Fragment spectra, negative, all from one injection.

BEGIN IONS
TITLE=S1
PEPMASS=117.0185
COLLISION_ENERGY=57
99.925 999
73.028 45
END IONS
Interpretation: Ion formula C4H5O4-; adduct and structure open. The spectrum may be mixed. tR 221 s.

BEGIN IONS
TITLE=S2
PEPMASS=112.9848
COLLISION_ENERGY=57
112.985 39 C2F3O2- (precursor)
68.995 999 CF3-
END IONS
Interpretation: Likely Trifluoroacetic acid, O=C(O)C(F)(F)F (C2HF3O2, [M-H]-). This scan alone may not settle the call. Confidence 0.77. tR 221 s.
Possible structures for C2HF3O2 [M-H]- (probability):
Trifluoroacetic acid, O=C(O)C(F)(F)F, p=77%
other, p=23%

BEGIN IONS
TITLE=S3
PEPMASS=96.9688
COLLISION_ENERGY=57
96.969 106 CH2ClO3- (precursor)
78.958 999 CClO2-
END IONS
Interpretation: Tentative composition CH2ClO3-. This scan alone may not settle the call. Confidence 0.79. tR 221 s.

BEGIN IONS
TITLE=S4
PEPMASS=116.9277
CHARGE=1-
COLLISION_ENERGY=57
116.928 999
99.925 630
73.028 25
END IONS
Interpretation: Likely inorganic or metal-containing ion. Confidence 0.65. tR 222 s.

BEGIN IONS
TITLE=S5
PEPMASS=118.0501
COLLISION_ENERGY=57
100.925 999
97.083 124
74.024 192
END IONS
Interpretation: Tentative composition C4H8NO3-. tR 223 s.

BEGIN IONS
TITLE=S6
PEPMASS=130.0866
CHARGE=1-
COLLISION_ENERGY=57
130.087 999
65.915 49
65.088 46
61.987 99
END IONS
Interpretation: Tentative composition C6H12NO2-. tR 223 s.

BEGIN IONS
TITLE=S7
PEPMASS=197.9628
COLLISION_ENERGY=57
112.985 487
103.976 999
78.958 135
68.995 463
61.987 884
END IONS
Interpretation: Likely salt cluster ion: C2NO5F3Na-. Confidence 0.97. tR 223 s.

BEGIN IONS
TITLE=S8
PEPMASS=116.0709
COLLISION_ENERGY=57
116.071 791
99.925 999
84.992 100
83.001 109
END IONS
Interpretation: Tentative composition C5H10NO2-. tR 223 s.

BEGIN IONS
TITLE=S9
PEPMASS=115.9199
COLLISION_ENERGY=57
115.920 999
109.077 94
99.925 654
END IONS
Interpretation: Likely inorganic or metal-containing ion. Confidence 0.80. The spectrum may be mixed. tR 224 s.

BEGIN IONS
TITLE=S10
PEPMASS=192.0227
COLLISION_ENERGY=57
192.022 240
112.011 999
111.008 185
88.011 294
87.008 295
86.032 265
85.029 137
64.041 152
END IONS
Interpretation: Ion formula C6H7O7-; adduct and structure open. The selected precursor is its M+1 isotope peak. tR 224 s.

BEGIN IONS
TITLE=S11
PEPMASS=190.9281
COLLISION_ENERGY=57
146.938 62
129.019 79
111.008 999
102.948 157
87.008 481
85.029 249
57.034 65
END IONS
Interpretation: Likely inorganic or metal-containing ion. This scan alone may not settle the call. Confidence 0.78. The spectrum may be mixed. tR 224 s.

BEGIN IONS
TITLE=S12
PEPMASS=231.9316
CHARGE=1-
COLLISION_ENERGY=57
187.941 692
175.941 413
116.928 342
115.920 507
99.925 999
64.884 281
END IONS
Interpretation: Likely inorganic or metal-containing ion. Confidence 0.80. tR 224 s.

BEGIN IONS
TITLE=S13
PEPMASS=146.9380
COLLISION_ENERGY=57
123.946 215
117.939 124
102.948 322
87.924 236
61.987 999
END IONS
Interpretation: Likely inorganic or metal-containing ion. Confidence 0.80. The spectrum may be mixed. tR 225 s.

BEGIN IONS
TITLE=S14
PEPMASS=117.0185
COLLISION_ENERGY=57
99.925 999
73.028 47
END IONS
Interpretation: Ion formula C4H5O4-; adduct and structure open. The spectrum may be mixed. tR 225 s.

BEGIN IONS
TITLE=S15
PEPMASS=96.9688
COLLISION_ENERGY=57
96.969 113 CH2ClO3- (precursor)
78.958 999 CClO2-
END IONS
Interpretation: Tentative composition CH2ClO3-. This scan alone may not settle the call. Confidence 0.79. tR 225 s.

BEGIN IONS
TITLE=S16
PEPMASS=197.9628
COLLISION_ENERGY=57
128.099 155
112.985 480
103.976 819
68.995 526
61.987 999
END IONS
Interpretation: Likely salt cluster ion: C2NO5F3Na-. Confidence 0.97. tR 227 s.

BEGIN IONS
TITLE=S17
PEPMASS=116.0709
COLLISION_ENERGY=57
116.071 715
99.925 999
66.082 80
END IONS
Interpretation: Ion formula C5H10NO2-; adduct and structure open. This scan alone may not settle the call. The spectrum may be mixed. tR 227 s.

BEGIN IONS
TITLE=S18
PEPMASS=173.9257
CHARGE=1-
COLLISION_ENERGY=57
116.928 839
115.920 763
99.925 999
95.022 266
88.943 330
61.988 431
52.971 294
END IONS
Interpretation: Likely metal adduct ion. Confidence 0.86. tR 228 s.

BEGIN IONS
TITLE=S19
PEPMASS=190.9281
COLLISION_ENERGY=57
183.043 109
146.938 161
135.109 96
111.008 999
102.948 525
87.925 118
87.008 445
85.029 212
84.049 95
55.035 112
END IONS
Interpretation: Likely inorganic or metal-containing ion. Confidence 0.80. The spectrum may be mixed. tR 228 s.

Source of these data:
Mass spectrometer: Thermo Q Exactive HF hybrid Orbitrap
Sample: material: bacterial growth medium; treatment: Linopirdinedihydrochloride; medium: Brain Heart Infusion; run type: medium control; dose: 20 µM; chromatography: HILIC; ACQUITY UPLC BEH Amide (150 x 2.1mm,1.7um)
Title: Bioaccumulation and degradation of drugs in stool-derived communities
